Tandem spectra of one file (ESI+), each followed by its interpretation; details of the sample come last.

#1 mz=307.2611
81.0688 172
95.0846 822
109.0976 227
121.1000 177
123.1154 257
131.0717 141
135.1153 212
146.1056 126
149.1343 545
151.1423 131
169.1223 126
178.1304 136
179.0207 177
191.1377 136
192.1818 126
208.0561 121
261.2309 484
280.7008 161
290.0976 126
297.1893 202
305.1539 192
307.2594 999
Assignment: Composition C20H35O2+; not identified further. Much of the strong signal is not assigned to this ion. Retention 9.6 min.

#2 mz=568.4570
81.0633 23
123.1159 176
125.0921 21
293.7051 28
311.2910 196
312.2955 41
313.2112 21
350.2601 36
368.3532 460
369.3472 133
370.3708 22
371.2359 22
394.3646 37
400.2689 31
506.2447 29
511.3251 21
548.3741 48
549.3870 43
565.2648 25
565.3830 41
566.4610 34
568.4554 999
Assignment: Best ion formula, uncertain: C33H62NO6+. This scan alone may not settle the call. Retention 9.6 min.

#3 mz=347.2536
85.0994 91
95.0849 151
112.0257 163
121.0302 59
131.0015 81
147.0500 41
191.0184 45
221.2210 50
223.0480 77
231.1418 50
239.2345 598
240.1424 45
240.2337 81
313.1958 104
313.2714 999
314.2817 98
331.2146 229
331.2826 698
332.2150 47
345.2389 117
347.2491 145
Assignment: Best ion formula, uncertain: C22H35O3+. This ion alone may not settle the call. Much of the strong signal is not assigned to this ion. Retention 9.6 min.

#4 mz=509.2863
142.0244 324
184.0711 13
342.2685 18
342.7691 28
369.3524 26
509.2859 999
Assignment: Best ion formula, uncertain: C29H42NaO6+. This scan alone may not settle the call. Retention 9.6 min.

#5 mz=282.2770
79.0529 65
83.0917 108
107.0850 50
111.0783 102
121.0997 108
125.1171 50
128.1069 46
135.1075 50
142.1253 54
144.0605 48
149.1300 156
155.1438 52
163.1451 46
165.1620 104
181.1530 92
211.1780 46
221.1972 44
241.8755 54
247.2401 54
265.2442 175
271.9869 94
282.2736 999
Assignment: Best ion formula, uncertain: C18H36NO+. Retention 9.6 min.

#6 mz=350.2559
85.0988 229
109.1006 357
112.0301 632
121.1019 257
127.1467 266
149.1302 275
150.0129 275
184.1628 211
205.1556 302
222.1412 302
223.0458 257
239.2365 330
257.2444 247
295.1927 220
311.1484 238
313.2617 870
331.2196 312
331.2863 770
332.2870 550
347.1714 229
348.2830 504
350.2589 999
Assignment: By mass alone: 127.1467 C9H19+, 109.1006 C8H13+, 85.0988 C6H13+. No formula scored well. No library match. Retention 9.6 min.

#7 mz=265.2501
99.0770 29
107.0842 47 C8H11+
109.1052 48
111.1153 49 C8H15+
117.0900 24
121.0991 137 C9H13+
125.0950 25 C8H13O+
125.1285 24
133.0958 28
135.0941 18
135.1253 23
137.1310 33 C10H17+
153.1238 32
163.9828 29
165.1619 21 C12H21+
179.1787 22 C13H23+ (loss of C5H10O)
191.1575 26
247.2410 127 C18H31+ (loss of H2O)
248.2432 51
257.0818 20
265.2503 999 C18H33O+ precursor
Assignment: Best ion formula, uncertain: C18H33O+. May be an in-source fragment. Retention 9.7 min.

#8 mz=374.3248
79.0544 88 C6H7+
81.0696 223 C6H9+
95.0835 167 C7H11+
97.0641 93 C6H9O+
97.0971 112
111.1163 146 C8H15+
121.0959 114
135.1148 420 C10H15+
149.1302 146 C11H17+
207.1264 135
223.0473 98
247.2422 300
248.2436 85
265.2498 903 C18H33O+
266.2510 351
283.2563 90
339.2162 300
339.2832 999 C21H39O3+ (loss of H2O + NH3)
340.2201 96
340.2945 226
357.3002 579
358.2999 266
Assignment: Probably MG 18:1, C21H40O4, as [M+NH4]+. Retention 9.7 min.

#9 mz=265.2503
79.0454 23
81.0545 44
81.0711 47
83.0851 70 C6H11+
97.0653 81 C6H9O+
97.0995 36 C7H13+
107.0843 57 C8H11+
109.0989 146 C8H13+
111.0831 59
111.1130 39
121.1003 127 C9H13+
123.1174 67
135.1145 47 C10H15+
165.1607 29 C12H21+
169.1539 33
247.2431 146
248.2439 65
265.2497 999 C18H33O+ precursor
Assignment: Composition C18H33O+; not identified further. This scan alone may not settle the call. Retention 9.7 min.

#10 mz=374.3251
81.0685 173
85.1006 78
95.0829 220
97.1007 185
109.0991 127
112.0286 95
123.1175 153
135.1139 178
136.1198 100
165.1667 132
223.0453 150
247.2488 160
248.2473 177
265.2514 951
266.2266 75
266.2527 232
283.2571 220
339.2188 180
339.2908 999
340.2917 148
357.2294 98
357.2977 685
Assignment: Composition C21H44NO4+; not identified further. This scan alone may not settle the call. Retention 9.7 min.

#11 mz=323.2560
81.0297 59
94.0741 52
99.0795 130 C6H11O+
105.0693 81 C8H9+
121.0980 76
122.0017 71
135.1122 50
139.1138 59
149.1273 97
151.1084 159
163.1424 109
167.1056 83 C10H15O2+
179.1389 99
189.1250 85
217.1915 66 C16H25+
233.1939 62
250.2226 52
259.2018 74 C18H27O+ (loss of C2H8O2)
277.2143 999 C18H29O2+ (loss of C2H6O)
278.2179 256
305.2395 71
323.2563 196 C20H35O3+ precursor
Assignment: C20H35O3+; most likely C20H34O3 as [M+H]+. No structure assigned. Likely class: Fatty Acyls. Retention 9.7 min.

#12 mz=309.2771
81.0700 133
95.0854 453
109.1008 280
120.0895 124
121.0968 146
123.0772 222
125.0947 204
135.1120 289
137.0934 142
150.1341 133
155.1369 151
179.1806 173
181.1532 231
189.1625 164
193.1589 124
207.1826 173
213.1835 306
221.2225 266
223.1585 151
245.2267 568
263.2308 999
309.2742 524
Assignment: Composition C20H37O2+; not identified further. Retention 9.7 min.

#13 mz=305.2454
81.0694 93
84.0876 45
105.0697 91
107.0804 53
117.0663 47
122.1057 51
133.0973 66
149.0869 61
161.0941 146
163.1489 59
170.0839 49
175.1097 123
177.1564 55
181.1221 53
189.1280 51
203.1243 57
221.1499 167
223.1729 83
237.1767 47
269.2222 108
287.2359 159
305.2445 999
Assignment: Composition C20H33O2+; not identified further. Retention 9.8 min.

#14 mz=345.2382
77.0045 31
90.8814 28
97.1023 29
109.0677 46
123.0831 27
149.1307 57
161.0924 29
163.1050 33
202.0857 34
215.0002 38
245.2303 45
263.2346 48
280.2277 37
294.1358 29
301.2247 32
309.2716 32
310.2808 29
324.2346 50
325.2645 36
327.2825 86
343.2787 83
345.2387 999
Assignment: Best ion formula, uncertain: C20H34NaO3+. This ion alone may not settle the call. Retention 9.8 min.

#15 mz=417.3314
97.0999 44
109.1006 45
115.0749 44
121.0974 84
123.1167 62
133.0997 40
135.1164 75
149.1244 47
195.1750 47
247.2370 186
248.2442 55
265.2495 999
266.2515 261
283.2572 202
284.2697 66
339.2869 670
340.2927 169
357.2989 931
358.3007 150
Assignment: By mass alone: 135.1164 C10H15+, 123.1167 C9H15+. Ranked ion formulas (unconfirmed): C22H45N2O5+ 0.23. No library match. Retention 9.8 min.

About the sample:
Source: Mus musculus
Instrument: maXis
Preparation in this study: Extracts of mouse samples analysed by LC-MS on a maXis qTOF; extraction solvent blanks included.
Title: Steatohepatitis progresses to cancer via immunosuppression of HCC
